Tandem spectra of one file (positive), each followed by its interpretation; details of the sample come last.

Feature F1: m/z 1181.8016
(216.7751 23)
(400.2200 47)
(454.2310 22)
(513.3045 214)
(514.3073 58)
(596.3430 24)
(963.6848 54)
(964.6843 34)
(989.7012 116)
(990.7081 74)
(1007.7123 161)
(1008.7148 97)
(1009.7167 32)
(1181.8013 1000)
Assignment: Formula: undetermined. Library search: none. Elutes at 684 s.

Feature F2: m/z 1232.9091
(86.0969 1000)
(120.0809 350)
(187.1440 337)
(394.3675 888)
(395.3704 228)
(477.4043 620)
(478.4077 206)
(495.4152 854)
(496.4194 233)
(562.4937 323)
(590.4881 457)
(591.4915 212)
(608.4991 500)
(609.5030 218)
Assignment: Small ions: 120.0809 C8H10N+, 86.0969 C5H12N+. Possible markers: 120.0809 (phenylalanine immonium), 86.0969 (leucine or isoleucine immonium). Formula: undetermined. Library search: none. Elutes at 685 s.

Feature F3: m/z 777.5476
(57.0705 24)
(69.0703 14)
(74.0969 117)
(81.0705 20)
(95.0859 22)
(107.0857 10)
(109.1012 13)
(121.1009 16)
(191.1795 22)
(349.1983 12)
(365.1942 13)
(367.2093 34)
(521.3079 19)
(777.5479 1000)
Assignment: Best ion formula, uncertain: C40H82KO11+. This ion alone may not settle the call. Elutes at 685 s.

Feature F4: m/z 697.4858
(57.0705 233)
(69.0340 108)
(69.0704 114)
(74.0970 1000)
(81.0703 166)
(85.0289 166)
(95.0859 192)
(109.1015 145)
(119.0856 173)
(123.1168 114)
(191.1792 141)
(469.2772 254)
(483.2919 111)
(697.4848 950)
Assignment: Small ions: 119.0856 C9H11+, 95.0859 C7H11+, 85.0289 C4H5O2+, 81.0703 C6H9+, 74.0970 C4H12N+. Formula: undetermined. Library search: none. Elutes at 687 s.

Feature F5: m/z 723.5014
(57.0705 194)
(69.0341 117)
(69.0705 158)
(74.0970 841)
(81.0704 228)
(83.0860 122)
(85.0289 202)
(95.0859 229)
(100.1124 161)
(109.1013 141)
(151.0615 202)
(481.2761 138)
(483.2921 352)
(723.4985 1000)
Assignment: Small ions: 151.0615 C6H7N4O+, 95.0859 C7H11+, 85.0289 C4H5O2+, 81.0704 C6H9+, 74.0970 C4H12N+. Ranked ion formulas (unconfirmed): C37H67N6O8+ (score 0.18, explains 82%). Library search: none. Elutes at 687 s.

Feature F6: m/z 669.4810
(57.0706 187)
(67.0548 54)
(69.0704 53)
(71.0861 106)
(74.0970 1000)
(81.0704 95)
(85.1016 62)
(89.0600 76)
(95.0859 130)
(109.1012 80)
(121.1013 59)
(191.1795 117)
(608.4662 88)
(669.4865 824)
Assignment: Small ions: 109.1012 C8H13+, 95.0859 C7H11+, 89.0600 C4H9O2+, 81.0704 C6H9+, 74.0970 C4H12N+. Ranked ion formulas (unconfirmed): C33H70N2O9P+ (score 0.45, explains 80%). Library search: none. Elutes at 690 s.

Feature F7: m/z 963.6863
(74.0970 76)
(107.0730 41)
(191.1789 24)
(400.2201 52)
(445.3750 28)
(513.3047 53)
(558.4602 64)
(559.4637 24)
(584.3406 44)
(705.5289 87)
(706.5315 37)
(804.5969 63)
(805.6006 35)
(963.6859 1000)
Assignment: Formula: undetermined. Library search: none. Elutes at 690 s.

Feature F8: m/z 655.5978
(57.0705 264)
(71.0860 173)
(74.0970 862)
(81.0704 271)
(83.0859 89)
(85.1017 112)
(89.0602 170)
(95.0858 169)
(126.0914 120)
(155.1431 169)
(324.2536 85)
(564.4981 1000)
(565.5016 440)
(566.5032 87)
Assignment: Small ions: 95.0858 C7H11+, 89.0602 C4H9O2+, 81.0704 C6H9+, 74.0970 C4H12N+, 71.0860 C5H11+. Possible markers: 89.0602 (polyethylene glycol unit). Formula: undetermined. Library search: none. Elutes at 694 s.

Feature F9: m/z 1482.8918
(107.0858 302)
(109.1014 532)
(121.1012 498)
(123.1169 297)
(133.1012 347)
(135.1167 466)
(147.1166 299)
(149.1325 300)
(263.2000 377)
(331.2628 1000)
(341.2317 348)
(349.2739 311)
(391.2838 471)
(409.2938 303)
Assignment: Small ions: 149.1325 C11H17+, 109.1014 C8H13+, 107.0858 C8H11+. Formula: undetermined. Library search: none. Elutes at 694 s.

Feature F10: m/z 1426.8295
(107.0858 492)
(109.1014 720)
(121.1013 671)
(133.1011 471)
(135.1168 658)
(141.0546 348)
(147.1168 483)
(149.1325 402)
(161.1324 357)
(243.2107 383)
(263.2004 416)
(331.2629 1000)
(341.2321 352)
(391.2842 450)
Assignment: Small ions: 161.1324 C12H17+, 149.1325 C11H17+, 141.0546 C7H9O3+, 109.1014 C8H13+, 107.0858 C8H11+. Formula: undetermined. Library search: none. Elutes at 694 s.

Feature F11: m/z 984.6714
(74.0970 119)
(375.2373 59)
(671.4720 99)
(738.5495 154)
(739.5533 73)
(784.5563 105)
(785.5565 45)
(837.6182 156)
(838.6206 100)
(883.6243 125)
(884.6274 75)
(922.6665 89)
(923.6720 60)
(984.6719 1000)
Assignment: Small ions: 74.0970 C4H12N+. Formula: undetermined. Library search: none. Elutes at 695 s.

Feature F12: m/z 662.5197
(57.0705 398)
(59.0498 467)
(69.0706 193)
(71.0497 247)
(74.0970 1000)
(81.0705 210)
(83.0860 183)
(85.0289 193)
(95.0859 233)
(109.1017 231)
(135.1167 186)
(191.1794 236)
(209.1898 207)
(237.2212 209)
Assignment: Small ions: 109.1017 C8H13+, 95.0859 C7H11+, 85.0289 C4H5O2+, 74.0970 C4H12N+, 71.0497 C4H7O+. Formula: undetermined. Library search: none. Elutes at 696 s.

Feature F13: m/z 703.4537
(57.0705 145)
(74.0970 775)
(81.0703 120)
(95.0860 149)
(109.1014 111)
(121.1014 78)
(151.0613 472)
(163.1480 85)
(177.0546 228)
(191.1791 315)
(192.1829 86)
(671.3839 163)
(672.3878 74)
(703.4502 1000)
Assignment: Small ions: 151.0613 C6H7N4O+, 109.1014 C8H13+, 95.0860 C7H11+, 81.0703 C6H9+, 74.0970 C4H12N+. Formula: undetermined. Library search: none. Elutes at 697 s.

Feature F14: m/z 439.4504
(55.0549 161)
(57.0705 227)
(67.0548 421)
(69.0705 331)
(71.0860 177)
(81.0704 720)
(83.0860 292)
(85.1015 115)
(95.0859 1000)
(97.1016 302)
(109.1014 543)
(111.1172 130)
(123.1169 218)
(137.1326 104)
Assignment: Ion C29H59O2+, likely [M+H]+ of C29H58O2; structure open. Elutes at 697 s.

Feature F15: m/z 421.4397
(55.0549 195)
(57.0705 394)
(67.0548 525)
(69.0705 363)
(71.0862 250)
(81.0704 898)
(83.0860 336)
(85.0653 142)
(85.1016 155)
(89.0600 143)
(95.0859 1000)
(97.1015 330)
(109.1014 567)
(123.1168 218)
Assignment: Best ion formula, uncertain: C29H57O+. This ion alone may not settle the call. Elutes at 697 s.

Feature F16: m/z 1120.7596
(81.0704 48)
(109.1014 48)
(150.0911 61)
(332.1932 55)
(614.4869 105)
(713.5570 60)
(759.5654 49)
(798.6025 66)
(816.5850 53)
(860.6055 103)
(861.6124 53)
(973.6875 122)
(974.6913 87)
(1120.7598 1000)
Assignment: Small ions: 150.0911 C9H12NO+, 109.1014 C8H13+, 81.0704 C6H9+. Formula: undetermined. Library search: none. Elutes at 698 s.

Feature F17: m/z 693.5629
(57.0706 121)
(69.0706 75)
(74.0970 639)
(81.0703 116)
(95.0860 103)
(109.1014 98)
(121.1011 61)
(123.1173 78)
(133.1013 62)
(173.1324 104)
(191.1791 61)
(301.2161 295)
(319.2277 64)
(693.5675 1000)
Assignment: Small ions: 109.1014 C8H13+, 95.0860 C7H11+, 81.0703 C6H9+. Formula: undetermined. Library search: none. Elutes at 698 s.

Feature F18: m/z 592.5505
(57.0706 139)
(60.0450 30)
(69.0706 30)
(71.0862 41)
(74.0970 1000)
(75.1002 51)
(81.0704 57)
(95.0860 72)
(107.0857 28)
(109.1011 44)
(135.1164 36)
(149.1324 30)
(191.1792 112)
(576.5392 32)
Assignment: Small ions: 95.0860 C7H11+, 81.0704 C6H9+, 74.0970 C4H12N+. Formula: undetermined. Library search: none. Elutes at 699 s.

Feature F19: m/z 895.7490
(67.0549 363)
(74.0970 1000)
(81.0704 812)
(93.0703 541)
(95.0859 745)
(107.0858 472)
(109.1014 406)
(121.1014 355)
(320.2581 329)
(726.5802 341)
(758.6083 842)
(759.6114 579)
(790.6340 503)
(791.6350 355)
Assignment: Small ions: 107.0858 C8H11+, 95.0859 C7H11+, 93.0703 C7H9+, 81.0704 C6H9+, 74.0970 C4H12N+. Formula: undetermined. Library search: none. Elutes at 699 s.

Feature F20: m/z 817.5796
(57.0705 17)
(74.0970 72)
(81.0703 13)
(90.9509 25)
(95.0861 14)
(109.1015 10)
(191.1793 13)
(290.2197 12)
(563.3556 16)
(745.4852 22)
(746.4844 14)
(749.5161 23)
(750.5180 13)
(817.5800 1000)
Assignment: Small ions: 109.1015 C8H13+, 95.0861 C7H11+, 81.0703 C6H9+. Formula: undetermined. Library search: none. Elutes at 700 s.

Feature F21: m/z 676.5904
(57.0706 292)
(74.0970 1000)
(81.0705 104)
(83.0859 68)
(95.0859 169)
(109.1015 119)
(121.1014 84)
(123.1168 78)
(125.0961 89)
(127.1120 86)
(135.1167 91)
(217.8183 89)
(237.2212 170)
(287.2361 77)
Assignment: Small ions: 127.1120 C8H15O+, 125.0961 C8H13O+, 109.1015 C8H13+, 95.0859 C7H11+, 83.0859 C6H11+. Formula: undetermined. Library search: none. Elutes at 701 s.

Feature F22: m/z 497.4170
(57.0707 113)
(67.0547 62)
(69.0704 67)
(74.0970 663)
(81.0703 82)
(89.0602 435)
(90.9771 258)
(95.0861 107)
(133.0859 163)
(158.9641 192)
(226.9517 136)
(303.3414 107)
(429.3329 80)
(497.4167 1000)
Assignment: Small ions: 95.0861 C7H11+, 89.0602 C4H9O2+, 81.0703 C6H9+, 74.0970 C4H12N+, 69.0704 C5H9+. Possible markers: 89.0602 (polyethylene glycol unit). Formula: undetermined. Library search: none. Elutes at 702 s.

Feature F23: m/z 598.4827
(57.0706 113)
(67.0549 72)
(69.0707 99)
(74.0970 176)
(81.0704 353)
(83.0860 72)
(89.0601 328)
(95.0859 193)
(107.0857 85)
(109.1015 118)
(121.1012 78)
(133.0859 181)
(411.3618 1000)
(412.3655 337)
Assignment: Best ion formula, uncertain: C38H64NO4+. Elutes at 703 s.

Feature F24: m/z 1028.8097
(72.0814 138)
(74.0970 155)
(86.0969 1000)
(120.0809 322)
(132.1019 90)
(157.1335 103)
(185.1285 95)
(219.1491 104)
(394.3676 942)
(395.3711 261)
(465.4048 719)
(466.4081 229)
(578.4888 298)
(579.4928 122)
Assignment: Small ions: 157.1335 C8H17N2O+, 132.1019 C6H14NO2+, 120.0809 C8H10N+, 86.0969 C5H12N+. Possible markers: 120.0809 (phenylalanine immonium), 86.0969 (leucine or isoleucine immonium). Formula: undetermined. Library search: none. Elutes at 703 s.

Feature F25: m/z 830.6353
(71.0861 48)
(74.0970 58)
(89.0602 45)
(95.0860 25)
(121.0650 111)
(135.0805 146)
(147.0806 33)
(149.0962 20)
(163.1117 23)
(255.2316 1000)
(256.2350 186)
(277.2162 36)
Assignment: Small ions: 135.0805 C9H11O+, 121.0650 C8H9O+. Formula: undetermined. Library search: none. Elutes at 704 s.

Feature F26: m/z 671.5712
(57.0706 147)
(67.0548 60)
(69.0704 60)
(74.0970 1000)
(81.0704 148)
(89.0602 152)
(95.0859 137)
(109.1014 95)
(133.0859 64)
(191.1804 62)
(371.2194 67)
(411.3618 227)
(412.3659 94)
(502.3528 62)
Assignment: Small ions: 109.1014 C8H13+, 95.0859 C7H11+, 89.0602 C4H9O2+, 81.0704 C6H9+, 74.0970 C4H12N+. Possible markers: 89.0602 (polyethylene glycol unit). Ranked ion formulas (unconfirmed): C42H75N2O4+ (score 0.70, explains 75%). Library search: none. Elutes at 704 s.

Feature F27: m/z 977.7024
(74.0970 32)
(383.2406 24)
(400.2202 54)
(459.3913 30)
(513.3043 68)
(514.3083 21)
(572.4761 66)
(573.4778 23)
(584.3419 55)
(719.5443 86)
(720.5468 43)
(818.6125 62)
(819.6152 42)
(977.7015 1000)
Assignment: Formula: undetermined. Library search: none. Elutes at 704 s.

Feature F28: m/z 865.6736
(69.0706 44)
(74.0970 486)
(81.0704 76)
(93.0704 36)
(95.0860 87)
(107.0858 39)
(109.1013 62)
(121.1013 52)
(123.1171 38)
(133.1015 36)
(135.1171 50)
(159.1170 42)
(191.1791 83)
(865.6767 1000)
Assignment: Small ions: 109.1013 C8H13+, 107.0858 C8H11+, 95.0860 C7H11+, 93.0704 C7H9+, 81.0704 C6H9+. Formula: undetermined. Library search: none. Elutes at 705 s.

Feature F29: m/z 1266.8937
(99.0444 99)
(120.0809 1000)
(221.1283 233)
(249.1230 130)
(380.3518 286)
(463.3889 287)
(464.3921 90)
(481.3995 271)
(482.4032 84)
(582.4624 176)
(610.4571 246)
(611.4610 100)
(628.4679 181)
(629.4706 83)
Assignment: Small ions: 120.0809 C8H10N+, 99.0444 C5H7O2+. Possible markers: 120.0809 (phenylalanine immonium). Formula: undetermined. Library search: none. Elutes at 706 s.

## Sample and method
Source given for the study: environmental samples
Acquired on: Q Exactive HF
Preparation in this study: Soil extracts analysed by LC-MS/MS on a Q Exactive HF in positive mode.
Material: forest soil
Method: positive mode LC-MS/MS, Q Exactive HF
Setting: forest
Title: Tuebingen Forest Soil Meta-Metabolome
Keywords: Soil, Meta-Metabolome
